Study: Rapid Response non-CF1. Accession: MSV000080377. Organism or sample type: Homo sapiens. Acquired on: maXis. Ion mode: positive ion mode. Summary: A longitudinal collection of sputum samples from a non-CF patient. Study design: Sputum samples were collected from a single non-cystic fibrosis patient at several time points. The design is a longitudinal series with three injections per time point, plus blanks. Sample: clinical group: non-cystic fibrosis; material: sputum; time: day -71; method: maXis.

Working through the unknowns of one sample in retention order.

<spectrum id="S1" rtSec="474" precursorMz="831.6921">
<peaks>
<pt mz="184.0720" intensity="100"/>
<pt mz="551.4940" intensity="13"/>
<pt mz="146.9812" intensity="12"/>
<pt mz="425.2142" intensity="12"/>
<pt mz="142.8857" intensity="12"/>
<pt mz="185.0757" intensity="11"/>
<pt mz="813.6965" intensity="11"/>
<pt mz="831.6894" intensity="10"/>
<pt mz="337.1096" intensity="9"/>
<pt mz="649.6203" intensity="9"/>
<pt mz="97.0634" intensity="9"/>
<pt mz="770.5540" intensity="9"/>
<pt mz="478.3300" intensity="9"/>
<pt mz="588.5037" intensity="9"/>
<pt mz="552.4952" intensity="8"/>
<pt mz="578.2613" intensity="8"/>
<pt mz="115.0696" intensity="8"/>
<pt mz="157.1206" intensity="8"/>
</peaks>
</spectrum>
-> A weak lead: SM 42:1;O3, C47H95N2O7P, [M+H]+.
Annotated peaks: 478.3300 C24H49NO6P+ | 552.4952 C34H66NO4+ | 649.6203 C41H81N2O3+ (loss of C6H15O4P) | 831.6894 C47H96N2O7P+ precursor

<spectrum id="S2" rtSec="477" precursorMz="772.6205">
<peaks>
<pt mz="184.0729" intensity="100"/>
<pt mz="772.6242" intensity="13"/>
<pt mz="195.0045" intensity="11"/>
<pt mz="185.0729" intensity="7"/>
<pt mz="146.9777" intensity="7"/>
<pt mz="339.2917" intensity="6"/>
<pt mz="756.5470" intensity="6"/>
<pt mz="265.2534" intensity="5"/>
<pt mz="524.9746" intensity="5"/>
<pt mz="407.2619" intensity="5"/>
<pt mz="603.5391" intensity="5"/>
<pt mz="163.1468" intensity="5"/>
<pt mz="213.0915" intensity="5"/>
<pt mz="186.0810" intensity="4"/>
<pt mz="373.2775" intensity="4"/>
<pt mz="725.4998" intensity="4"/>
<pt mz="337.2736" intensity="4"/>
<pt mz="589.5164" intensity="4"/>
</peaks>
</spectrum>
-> Probably PC O-36:2, C44H86NO7P, as [M+H]+.
Annotated peaks: 195.0045 C5H8O6P+ | 213.0915 C14H13O2+ | 265.2534 C18H33O+ | 337.2736 C21H37O3+ | 589.5164 C38H69O4+ (loss of C6H18NO3P) | 772.6242 C44H87NO7P+ precursor

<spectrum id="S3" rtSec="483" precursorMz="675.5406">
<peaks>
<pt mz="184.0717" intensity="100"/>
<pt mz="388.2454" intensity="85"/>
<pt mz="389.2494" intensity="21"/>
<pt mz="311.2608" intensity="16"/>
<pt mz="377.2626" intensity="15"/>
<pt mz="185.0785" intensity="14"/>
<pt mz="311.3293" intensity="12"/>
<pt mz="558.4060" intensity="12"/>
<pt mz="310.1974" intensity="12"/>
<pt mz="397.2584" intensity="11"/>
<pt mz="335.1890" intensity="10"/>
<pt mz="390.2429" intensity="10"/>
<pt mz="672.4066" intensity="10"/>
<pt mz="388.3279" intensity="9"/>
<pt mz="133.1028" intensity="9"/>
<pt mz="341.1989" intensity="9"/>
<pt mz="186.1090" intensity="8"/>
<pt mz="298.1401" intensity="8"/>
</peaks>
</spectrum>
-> Tentative composition C37H76N2O6P+.

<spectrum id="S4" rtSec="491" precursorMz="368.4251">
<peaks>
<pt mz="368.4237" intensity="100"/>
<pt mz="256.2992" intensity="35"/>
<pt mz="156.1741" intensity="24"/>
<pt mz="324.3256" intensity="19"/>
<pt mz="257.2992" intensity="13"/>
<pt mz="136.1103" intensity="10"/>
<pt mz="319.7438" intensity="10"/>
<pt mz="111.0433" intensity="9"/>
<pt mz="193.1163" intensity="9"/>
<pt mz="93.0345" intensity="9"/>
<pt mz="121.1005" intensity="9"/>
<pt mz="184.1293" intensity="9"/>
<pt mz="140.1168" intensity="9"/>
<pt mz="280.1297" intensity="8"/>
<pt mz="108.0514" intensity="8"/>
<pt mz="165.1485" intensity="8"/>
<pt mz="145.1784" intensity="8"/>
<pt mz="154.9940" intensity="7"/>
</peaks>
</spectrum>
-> Likely formula C25H54N ([M]+, ion C25H54N+).

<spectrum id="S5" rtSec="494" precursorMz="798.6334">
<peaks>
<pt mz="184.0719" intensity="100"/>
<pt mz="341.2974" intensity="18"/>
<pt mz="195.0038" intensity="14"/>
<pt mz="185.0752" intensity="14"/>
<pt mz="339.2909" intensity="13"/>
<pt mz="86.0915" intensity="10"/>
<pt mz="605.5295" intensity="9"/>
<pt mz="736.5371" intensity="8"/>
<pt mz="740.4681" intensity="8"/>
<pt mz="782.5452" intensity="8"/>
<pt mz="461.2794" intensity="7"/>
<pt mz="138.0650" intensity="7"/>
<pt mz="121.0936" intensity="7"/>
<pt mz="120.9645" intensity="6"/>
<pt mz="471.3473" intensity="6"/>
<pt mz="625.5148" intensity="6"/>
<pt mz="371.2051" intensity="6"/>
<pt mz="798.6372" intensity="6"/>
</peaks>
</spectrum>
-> Probably PC O-38:3, C46H88NO7P, as [M+H]+.
Annotated peaks: 625.5148 C34H74O7P+ (loss of C12H15N) | 798.6372 C46H89NO7P+ precursor

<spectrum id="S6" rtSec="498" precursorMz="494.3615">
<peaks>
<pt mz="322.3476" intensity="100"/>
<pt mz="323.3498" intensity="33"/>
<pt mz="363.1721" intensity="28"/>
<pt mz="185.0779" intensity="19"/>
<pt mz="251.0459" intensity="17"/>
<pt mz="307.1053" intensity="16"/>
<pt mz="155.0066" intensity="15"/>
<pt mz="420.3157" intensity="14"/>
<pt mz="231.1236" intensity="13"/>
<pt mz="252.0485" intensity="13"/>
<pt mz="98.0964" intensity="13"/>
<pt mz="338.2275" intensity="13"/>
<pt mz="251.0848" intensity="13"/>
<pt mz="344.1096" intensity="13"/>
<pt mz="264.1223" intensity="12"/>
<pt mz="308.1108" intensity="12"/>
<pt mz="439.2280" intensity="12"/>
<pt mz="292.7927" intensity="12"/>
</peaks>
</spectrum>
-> Ion formula C25H53NO6P+; adduct and structure open. A better scan would help confirm this.

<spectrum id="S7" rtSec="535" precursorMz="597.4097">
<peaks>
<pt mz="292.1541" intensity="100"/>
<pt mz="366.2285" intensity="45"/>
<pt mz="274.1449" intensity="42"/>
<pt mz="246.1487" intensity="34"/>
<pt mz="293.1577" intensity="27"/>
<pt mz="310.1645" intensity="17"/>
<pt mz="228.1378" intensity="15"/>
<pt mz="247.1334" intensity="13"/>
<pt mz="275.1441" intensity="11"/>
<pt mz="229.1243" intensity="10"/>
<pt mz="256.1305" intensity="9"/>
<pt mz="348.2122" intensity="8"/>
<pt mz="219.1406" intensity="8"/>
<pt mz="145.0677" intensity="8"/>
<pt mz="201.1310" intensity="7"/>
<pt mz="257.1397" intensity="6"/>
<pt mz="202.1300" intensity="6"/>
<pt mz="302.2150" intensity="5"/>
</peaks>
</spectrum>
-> Tentative composition C32H57N2O8+.
Annotated peaks: 228.1378 C15H18NO+ | 246.1487 C15H20NO2+ | 247.1334 C15H19O3+ | 274.1449 C16H20NO3+ | 275.1441 C20H19O+ | 292.1541 C16H22NO4+ | 310.1645 C16H24NO5+ | 366.2285 C20H32NO5+

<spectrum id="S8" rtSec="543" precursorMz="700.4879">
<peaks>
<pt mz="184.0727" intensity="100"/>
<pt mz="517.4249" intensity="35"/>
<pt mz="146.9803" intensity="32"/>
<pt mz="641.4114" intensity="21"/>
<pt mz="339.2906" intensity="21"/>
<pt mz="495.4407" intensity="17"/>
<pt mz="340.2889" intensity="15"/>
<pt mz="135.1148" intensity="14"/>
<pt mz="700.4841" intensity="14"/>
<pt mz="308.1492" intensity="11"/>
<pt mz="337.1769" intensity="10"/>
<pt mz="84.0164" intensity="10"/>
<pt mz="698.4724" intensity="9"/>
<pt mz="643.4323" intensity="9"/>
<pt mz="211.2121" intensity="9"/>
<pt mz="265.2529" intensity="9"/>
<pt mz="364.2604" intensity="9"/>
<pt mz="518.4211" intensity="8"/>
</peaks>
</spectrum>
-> Tentative composition C38H71NO8P+.
Annotated peaks: 265.2529 C18H33O+ | 308.1492 C16H22NO5+ | 337.1769 C15H30O6P+ | 339.2906 C21H39O3+ | 364.2604 C18H39NO4P+ | 495.4407 C31H59O4+ | 517.4249 C33H57O4+ (loss of C5H14NO4P) | 518.4211 C32H56NO4+ (loss of C6H15O4P) | 643.4323 C35H64O8P+ (loss of C3H7N) | 700.4841 C38H71NO8P+ precursor

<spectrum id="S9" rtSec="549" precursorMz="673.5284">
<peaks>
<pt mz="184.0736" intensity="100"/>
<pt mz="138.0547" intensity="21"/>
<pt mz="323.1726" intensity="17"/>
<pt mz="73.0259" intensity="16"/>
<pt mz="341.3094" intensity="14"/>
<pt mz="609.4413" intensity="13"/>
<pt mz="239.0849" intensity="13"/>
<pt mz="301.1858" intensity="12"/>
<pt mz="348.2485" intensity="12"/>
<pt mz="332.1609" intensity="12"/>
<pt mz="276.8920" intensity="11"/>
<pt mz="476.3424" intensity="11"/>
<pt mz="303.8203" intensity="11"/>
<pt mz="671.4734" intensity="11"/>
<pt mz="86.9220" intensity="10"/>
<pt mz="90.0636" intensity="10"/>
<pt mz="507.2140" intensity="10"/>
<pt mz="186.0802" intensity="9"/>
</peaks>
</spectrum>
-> Tentative composition C37H74N2O6P+.
Annotated peaks: 138.0547 C7H8NO2+ | 323.1726 C13H28N2O5P+ | 332.1609 C15H27NO5P+

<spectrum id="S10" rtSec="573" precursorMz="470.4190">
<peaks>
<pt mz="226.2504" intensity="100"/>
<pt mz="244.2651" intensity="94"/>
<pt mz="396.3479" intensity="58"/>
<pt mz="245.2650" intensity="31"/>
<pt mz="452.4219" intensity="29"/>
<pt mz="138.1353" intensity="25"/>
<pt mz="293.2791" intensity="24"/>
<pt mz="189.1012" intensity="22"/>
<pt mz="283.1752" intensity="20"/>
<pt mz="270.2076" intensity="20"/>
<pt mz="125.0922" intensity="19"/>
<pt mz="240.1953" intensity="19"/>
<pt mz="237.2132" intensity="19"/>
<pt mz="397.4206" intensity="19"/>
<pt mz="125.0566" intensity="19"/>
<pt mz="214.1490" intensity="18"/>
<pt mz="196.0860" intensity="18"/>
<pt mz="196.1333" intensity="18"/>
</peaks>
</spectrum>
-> Tentative composition C28H56NO4+. A better scan would help confirm this. Much of the strong signal is not assigned to this ion.

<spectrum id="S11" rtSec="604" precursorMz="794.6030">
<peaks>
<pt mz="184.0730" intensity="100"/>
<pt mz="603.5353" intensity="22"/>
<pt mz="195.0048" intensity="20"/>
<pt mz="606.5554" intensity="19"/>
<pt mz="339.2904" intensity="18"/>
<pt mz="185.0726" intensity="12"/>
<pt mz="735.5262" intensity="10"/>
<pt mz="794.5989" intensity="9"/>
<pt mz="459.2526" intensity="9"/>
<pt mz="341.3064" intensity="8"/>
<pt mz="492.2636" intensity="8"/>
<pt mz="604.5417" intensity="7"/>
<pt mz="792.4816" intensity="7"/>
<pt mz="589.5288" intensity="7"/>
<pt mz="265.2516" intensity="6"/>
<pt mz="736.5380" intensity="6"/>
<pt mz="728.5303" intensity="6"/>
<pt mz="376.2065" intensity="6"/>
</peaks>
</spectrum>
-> Likely formula C46H84NO7P ([M+H]+, ion C46H85NO7P+). Likely class: Glycerophospholipids.
Annotated peaks: 195.0048 C5H8O6P+ | 265.2516 C18H33O+ | 339.2904 C21H39O3+ | 459.2526 C23H40O7P+ | 589.5288 C35H74O4P+ | 603.5353 C39H71O4+ (loss of C7H14NO3P) | 606.5554 C35H77NO4P+ (loss of C11H8O3) | 794.5989 C46H85NO7P+ precursor

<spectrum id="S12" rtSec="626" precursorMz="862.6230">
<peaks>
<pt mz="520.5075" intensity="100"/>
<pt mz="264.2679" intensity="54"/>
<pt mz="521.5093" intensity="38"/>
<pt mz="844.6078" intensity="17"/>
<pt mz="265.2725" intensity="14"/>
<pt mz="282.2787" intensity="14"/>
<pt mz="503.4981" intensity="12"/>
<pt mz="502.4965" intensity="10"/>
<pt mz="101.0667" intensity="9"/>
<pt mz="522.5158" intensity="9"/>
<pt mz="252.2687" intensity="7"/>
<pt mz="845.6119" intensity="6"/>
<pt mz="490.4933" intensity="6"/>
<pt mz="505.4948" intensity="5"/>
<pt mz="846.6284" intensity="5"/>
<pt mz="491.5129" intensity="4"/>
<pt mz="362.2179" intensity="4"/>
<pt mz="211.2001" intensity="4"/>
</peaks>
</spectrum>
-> A weak lead: Hex2Cer 34:1;O2, C46H87NO13, [M+H]+.
Annotated peaks: 252.2687 C17H34N+ | 264.2679 C18H34N+ | 282.2787 C18H36NO+ | 502.4965 C34H64NO+ | 505.4948 C34H65O2+ | 520.5075 C34H66NO2+

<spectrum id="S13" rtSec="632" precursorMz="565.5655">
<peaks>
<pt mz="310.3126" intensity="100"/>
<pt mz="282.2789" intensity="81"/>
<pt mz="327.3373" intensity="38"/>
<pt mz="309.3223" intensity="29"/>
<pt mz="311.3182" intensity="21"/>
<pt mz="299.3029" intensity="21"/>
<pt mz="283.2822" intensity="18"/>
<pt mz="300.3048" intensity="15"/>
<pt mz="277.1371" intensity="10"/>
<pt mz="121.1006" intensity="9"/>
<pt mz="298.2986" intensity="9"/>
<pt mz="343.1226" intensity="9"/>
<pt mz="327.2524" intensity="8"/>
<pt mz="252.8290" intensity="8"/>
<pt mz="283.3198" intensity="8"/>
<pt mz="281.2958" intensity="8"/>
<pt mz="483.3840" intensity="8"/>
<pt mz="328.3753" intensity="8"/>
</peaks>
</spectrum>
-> Ion formula C36H73N2O2+; adduct and structure open.

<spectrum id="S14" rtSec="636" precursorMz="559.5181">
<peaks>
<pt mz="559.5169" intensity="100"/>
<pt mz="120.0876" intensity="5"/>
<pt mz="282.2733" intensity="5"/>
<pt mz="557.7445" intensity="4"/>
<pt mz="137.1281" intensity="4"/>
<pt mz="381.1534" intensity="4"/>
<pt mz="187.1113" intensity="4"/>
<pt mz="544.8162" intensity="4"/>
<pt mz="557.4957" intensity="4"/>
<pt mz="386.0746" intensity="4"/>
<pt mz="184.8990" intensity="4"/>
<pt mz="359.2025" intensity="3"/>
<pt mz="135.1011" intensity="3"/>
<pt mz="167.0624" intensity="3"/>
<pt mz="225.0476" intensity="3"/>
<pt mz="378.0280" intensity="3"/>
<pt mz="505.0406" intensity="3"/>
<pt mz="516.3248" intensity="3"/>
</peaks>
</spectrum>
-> Ion formula C34H68N2NaO2+; adduct and structure open. This ion alone may not settle the call.

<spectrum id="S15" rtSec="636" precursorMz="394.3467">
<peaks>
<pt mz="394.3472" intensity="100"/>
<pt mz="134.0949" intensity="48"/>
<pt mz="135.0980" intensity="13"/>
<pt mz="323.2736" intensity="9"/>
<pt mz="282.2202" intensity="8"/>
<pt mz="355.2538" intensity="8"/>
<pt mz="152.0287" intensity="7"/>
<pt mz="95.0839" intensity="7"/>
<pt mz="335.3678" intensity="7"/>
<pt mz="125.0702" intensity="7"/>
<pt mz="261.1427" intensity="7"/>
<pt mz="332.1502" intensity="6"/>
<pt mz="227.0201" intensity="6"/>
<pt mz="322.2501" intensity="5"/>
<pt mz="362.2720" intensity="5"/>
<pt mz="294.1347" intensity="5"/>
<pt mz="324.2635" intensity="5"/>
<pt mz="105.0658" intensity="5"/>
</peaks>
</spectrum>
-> Tentative composition C28H44N+. A better scan would help confirm this.

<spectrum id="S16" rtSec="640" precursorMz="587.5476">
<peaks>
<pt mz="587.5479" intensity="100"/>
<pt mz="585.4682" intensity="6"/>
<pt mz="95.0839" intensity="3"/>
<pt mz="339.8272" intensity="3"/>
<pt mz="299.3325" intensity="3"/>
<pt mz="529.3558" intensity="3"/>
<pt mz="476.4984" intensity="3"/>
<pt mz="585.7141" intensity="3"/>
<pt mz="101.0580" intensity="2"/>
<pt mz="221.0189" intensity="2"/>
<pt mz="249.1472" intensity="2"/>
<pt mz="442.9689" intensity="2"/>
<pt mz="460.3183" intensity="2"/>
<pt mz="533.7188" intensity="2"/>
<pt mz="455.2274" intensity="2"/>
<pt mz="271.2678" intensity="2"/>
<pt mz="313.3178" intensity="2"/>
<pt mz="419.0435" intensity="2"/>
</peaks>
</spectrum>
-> Ion formula C36H72N2NaO2+; adduct and structure open. This ion alone may not settle the call.

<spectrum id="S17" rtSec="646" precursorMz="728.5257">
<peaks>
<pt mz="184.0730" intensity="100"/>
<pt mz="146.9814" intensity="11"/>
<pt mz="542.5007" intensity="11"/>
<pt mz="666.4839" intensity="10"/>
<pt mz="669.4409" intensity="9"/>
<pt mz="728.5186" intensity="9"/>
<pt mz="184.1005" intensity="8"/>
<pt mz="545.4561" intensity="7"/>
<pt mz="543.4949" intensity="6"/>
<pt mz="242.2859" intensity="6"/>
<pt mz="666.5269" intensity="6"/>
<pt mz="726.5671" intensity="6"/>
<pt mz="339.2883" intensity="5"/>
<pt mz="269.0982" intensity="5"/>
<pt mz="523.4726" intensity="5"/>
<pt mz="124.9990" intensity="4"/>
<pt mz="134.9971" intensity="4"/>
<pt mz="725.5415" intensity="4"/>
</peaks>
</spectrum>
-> Probably PC 32:3, C40H74NO8P, as [M+H]+.
Annotated peaks: 124.9990 C2H6O4P+ | 339.2883 C21H39O3+ | 523.4726 C33H63O4+ | 543.4949 C33H67O5+ (loss of C7H8NO3P) | 545.4561 C35H61O4+ (loss of C5H14NO4P) | 666.4839 C38H69NO6P+ (loss of C2H6O2) | 728.5186 C40H75NO8P+ precursor

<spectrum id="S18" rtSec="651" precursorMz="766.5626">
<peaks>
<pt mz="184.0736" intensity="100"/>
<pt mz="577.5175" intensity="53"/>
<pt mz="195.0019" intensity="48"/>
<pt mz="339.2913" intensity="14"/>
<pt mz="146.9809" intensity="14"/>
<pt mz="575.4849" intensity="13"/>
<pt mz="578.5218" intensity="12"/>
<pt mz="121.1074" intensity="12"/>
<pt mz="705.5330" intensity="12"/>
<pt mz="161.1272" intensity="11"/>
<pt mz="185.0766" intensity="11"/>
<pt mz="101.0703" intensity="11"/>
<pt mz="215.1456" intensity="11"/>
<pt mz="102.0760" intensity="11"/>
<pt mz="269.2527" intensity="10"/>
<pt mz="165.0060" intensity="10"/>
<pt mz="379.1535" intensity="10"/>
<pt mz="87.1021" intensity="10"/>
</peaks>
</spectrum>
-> Tentative composition C40H81NO10P+.
Annotated peaks: 339.2913 C24H37N+• | 575.4849 C33H67O7+ (loss of C7H14NO3P) | 577.5175 C37H69O4+ (loss of C3H12NO6P)

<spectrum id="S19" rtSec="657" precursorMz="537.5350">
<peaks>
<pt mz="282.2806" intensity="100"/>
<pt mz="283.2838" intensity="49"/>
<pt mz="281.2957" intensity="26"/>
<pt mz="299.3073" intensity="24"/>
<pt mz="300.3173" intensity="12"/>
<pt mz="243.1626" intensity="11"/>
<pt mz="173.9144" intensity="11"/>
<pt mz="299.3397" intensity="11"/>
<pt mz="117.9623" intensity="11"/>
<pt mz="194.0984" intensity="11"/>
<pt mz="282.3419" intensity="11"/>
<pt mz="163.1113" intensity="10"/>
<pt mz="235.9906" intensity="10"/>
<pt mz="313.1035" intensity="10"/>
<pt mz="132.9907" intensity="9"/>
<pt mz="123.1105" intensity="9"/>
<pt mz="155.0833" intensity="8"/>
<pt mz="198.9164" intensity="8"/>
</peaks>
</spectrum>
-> Tentative composition C34H69N2O2+.

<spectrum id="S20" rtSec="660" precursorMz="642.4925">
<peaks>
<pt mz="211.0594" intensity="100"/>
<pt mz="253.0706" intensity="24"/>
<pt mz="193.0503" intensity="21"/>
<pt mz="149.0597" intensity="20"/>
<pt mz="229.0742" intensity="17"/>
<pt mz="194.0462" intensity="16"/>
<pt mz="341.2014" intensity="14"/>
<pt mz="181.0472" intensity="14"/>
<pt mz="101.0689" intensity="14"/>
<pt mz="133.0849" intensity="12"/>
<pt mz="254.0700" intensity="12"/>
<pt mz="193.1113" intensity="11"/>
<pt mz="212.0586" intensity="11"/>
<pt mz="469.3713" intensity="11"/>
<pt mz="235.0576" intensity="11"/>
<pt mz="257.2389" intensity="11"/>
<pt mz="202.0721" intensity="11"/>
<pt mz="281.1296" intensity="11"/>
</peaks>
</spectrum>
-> Tentative composition C36H68NO8+. A better scan would help confirm this.
Annotated peaks: 149.0597 C9H9O2+ | 193.0503 C10H9O4+ | 211.0594 C10H11O5+ | 229.0742 C13H11NO3+• | 253.0706 C12H13O6+

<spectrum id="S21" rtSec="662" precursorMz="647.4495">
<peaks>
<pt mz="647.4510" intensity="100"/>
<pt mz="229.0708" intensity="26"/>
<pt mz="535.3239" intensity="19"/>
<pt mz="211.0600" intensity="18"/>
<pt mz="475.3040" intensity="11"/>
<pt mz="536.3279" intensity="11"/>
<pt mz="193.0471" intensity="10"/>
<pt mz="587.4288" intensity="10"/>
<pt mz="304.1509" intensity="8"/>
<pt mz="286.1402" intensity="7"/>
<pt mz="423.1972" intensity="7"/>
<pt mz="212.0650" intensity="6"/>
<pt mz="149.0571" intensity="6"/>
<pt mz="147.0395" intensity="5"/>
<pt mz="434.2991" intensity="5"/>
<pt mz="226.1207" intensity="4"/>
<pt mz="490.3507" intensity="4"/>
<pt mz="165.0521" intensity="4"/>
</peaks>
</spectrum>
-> Tentative composition C36H64NaO8+. This ion alone may not settle the call.
Annotated peaks: 149.0571 C7H10NaO2+ | 165.0521 C7H10NaO3+ | 193.0471 C8H10NaO4+ | 211.0600 C10H11O5+ | 226.1207 C12H18O4+• | 229.0708 C10H13O6+ | 286.1402 C14H22O6+• | 423.1972 C20H32NaO8+ | 475.3040 C26H44NaO6+ (loss of C10H20O2) | 535.3239 C28H48NaO8+ (loss of C8H16) | 536.3279 C28H49NaO8+• | 647.4510 C36H64NaO8+ precursor

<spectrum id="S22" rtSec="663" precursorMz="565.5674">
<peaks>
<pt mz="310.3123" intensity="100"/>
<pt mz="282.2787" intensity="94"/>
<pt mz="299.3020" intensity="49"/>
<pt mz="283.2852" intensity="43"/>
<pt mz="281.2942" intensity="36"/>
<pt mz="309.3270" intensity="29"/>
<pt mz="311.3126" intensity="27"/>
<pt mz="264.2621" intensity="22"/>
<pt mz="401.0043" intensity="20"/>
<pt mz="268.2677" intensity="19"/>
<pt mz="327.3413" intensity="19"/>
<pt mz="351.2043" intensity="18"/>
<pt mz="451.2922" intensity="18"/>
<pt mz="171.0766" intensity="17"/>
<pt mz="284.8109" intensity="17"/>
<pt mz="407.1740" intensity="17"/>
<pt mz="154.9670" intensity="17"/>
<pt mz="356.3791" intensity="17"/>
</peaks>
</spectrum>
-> Tentative composition C36H73N2O2+. The call may need more than this one scan. Much of the strong signal is not assigned to this ion.

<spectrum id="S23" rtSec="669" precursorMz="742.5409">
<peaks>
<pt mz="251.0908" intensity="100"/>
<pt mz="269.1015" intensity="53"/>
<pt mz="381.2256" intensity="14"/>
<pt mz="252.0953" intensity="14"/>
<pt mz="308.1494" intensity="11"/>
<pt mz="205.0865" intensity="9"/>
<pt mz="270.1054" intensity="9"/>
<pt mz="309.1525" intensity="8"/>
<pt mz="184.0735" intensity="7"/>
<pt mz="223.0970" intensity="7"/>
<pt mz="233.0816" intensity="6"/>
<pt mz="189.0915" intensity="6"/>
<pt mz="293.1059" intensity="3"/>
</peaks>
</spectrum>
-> Tentative composition C41H77NO8P+.
Annotated peaks: 189.0915 C12H13O2+ | 205.0865 C12H13O3+ | 223.0970 C12H15O4+ | 233.0816 C13H13O4+ | 251.0908 C13H15O5+ | 308.1494 C16H22NO5+

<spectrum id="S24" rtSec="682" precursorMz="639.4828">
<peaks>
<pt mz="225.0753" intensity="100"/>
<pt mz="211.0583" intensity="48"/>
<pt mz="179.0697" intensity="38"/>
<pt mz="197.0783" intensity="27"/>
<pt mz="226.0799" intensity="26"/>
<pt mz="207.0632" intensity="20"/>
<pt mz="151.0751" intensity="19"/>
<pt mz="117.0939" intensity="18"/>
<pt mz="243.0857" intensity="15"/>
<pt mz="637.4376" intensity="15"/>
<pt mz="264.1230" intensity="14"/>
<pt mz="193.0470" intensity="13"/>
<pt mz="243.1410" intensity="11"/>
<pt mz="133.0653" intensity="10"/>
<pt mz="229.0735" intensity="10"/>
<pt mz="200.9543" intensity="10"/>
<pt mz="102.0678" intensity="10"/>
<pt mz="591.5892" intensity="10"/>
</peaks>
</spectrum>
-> Tentative composition C37H67O8+. This ion alone may not settle the call.

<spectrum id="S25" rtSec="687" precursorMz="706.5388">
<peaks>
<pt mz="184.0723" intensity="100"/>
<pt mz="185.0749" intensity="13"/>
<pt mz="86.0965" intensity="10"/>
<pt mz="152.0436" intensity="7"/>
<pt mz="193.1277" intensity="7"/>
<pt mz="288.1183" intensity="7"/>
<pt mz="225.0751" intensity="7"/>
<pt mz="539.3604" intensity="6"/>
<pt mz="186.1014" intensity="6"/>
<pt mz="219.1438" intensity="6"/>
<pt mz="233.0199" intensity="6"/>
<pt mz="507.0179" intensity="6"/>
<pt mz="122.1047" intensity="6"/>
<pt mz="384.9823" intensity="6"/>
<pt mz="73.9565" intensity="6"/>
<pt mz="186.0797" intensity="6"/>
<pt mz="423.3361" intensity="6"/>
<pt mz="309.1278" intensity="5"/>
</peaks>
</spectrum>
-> Probably PC 30:0, C38H76NO8P, as [M+H]+.
Annotated peaks: 86.0965 C5H12N+ | 225.0751 C11H13O5+ | 233.0199 C8H10O6P+
